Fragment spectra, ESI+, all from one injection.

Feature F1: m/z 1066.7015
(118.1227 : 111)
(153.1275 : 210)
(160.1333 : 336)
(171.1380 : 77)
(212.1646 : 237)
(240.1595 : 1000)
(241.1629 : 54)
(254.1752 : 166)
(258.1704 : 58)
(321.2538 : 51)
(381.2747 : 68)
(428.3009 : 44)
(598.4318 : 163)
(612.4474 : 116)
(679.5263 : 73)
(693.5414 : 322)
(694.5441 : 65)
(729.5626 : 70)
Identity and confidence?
Ion formula probably C53H100N3O18+. Retention 506 s.

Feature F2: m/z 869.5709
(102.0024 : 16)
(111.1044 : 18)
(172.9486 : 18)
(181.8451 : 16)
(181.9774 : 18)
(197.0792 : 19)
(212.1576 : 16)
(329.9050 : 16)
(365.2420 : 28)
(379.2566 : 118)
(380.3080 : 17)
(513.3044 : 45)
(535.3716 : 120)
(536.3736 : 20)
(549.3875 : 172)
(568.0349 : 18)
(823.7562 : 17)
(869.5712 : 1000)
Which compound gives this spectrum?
Ion formula probably C44H82N2NaO13+. Another ion of the same compound would help confirm this. Retention 504 s.

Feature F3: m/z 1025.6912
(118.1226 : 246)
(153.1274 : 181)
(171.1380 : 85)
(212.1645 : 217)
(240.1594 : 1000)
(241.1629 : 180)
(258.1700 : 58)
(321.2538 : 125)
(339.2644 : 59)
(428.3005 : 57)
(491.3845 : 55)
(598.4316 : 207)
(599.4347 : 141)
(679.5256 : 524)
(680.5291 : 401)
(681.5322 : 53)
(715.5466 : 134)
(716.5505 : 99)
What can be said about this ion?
Small ions: 171.1380 C10H19O2+, 153.1274 C10H17O+, 118.1226 C6H16NO+. Retention 497 s.

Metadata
Source: Variovorax sp. YR634
Acquired on: Q Exactive
Preparation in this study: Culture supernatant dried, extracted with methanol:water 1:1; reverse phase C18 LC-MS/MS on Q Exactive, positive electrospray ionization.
This injection: material: culture supernatant; extract: methanol-water (1:1); medium: R2A; method: C18 reverse phase, positive mode, Q Exactive; strain: Variovorax sp. YR634
Title: Populus trees 153 microbial isolates
Repository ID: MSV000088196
